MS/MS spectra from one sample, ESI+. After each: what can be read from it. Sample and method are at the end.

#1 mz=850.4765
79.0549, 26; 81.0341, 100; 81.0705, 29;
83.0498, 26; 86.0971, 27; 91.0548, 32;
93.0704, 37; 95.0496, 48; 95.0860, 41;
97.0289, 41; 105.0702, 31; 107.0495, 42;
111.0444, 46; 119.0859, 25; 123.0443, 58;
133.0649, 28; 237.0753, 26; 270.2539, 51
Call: Small ions: 123.0443 C7H7O2+, 119.0859 C9H11+, 111.0444 C6H7O2+, 107.0495 C7H7O+, 105.0702 C8H9+, 97.0289 C5H5O2+, 95.0860 C7H11+, 95.0496 C6H7O+, 93.0704 C7H9+, 91.0548 C7H7+, 86.0971 C5H12N+. Commonly read as 91.0548 (benzyl or tropylium), 86.0971 (leucine or isoleucine immonium), though other structures fit. Eluted at 360 s.

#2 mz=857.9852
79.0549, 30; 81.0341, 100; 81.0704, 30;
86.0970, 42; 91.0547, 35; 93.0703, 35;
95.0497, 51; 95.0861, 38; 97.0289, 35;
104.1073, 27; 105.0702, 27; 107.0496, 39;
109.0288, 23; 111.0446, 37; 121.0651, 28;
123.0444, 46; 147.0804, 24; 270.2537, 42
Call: Small ions: 123.0444 C7H7O2+, 121.0651 C8H9O+, 111.0446 C6H7O2+, 109.0288 C6H5O2+, 107.0496 C7H7O+, 105.0702 C8H9+, 104.1073 C5H14NO+, 97.0289 C5H5O2+, 95.0861 C7H11+, 95.0497 C6H7O+, 93.0703 C7H9+, 91.0547 C7H7+, 86.0970 C5H12N+, 81.0704 C6H9+, 81.0341 C5H5O+. Commonly read as 104.1073 (choline), 91.0547 (benzyl or tropylium), 86.0970 (leucine or isoleucine immonium), though other structures fit. Eluted at 367 s.

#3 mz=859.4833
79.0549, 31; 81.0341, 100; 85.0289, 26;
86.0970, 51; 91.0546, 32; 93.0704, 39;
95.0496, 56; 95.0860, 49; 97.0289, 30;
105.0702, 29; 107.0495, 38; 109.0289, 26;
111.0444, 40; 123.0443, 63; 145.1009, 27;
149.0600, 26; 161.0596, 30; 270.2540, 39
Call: Small ions: 123.0443 C7H7O2+, 111.0444 C6H7O2+, 109.0289 C6H5O2+, 107.0495 C7H7O+, 105.0702 C8H9+, 97.0289 C5H5O2+, 95.0860 C7H11+, 95.0496 C6H7O+, 93.0704 C7H9+, 91.0546 C7H7+, 86.0970 C5H12N+, 85.0289 C4H5O2+, 81.0341 C5H5O+. Commonly read as 91.0546 (benzyl or tropylium), 86.0970 (leucine or isoleucine immonium), though other structures fit. Eluted at 362 s.

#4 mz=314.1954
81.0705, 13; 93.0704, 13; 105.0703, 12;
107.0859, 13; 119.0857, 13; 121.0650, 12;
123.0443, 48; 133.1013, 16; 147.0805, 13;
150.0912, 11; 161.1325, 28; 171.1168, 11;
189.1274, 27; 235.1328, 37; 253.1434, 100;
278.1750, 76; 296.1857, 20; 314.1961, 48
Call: Tentative composition C16H28NO5+. Estimated probability 0.82. Eluted at 369 s.
Peak assignments: 81.0705 C6H9+; 93.0704 C7H9+; 105.0703 C8H9+; 107.0859 C8H11+; 119.0857 C9H11+; 121.0650 C8H9O+; 123.0443 C7H7O2+; 147.0805 C10H11O+; 150.0912 C9H12NO+; 161.1325 C12H17+; 171.1168 C13H15+; 189.1274 C13H17O+; 235.1328 C14H19O3+ (loss of C2H9NO2); 253.1434 C14H21O4+ (loss of C2H7NO); 278.1750 C16H24NO3+ (loss of 2 H2O); 296.1857 C16H26NO4+ (loss of H2O); 314.1961 C16H28NO5+ precursor

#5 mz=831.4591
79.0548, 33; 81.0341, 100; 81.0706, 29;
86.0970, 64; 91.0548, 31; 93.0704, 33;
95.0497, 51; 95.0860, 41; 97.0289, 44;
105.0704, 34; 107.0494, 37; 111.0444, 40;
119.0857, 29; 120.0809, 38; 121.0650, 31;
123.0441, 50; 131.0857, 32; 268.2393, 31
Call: Small ions: 123.0441 C7H7O2+, 121.0650 C8H9O+, 120.0809 C8H10N+, 119.0857 C9H11+, 111.0444 C6H7O2+, 107.0494 C7H7O+, 105.0704 C8H9+, 97.0289 C5H5O2+, 95.0860 C7H11+, 95.0497 C6H7O+, 93.0704 C7H9+, 91.0548 C7H7+, 86.0970 C5H12N+, 81.0341 C5H5O+, 79.0548 C6H7+. Commonly read as 120.0809 (phenylalanine immonium), 91.0548 (benzyl or tropylium), 86.0970 (leucine or isoleucine immonium), though other structures fit. Eluted at 367 s.

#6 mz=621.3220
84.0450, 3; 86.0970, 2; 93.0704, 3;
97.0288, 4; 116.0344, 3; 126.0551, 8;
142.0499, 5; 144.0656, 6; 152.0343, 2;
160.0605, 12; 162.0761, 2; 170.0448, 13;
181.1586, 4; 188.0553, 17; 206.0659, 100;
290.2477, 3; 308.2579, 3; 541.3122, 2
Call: Small ions: 160.0605 C6H10NO4+, 144.0656 C6H10NO3+, 126.0551 C6H8NO2+. Eluted at 358 s.

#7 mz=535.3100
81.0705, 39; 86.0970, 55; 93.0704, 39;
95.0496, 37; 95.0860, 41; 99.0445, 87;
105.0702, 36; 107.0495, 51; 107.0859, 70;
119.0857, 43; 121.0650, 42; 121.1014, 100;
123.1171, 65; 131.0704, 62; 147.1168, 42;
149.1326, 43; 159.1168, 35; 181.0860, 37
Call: Small ions: 159.1168 C12H15+, 149.1326 C11H17+, 147.1168 C11H15+, 131.0704 C6H11O3+, 123.1171 C9H15+, 121.0650 C8H9O+, 119.0857 C9H11+, 107.0859 C8H11+, 107.0495 C7H7O+, 105.0702 C8H9+, 99.0445 C5H7O2+, 95.0860 C7H11+, 95.0496 C6H7O+, 93.0704 C7H9+, 86.0970 C5H12N+, 81.0705 C6H9+. Commonly read as 86.0970 (leucine or isoleucine immonium), though other structures fit. Eluted at 364 s.

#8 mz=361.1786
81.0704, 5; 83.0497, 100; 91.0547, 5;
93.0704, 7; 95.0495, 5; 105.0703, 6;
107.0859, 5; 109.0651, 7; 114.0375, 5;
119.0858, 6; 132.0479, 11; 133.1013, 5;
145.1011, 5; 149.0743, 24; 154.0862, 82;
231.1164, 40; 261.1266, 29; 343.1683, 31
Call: [M+H]+ of C16H28N2O5S; a weak lead is CC(C)=CC(=O)SCCNC(=O)CCNC(=O)C(O)C(C)(C)CO or something close to it. Estimated probability 0.50. Eluted at 354 s.
Peak assignments: 81.0704 C6H9+; 83.0497 C5H7O+; 91.0547 C7H7+; 93.0704 C7H9+; 95.0495 C6H7O+; 105.0703 C8H9+; 107.0859 C8H11+; 109.0651 C7H9O+; 114.0375 C5H8NS+; 119.0858 C9H11+; 132.0479 C5H10NOS+; 149.0743 C5H13N2OS+; 154.0862 C8H12NO2+; 231.1164 C10H19N2O2S+; 261.1266 C11H21N2O3S+; 343.1683 C16H27N2O4S+ (loss of H2O)
Chance of each structure for C16H28N2O5S [M+H]+: CC(C)=CC(=O)SCCNC(=O)CCNC(=O)C(O)C(C)(C)CO: 0.10; not listed: 0.90

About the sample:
Source given for the study: environmental samples
Instrument: Q Exactive
Sample metadata: setting: sea foam; extract: PPL solid-phase extraction; material: seawater dissolved organic matter; method: positive mode
Dataset: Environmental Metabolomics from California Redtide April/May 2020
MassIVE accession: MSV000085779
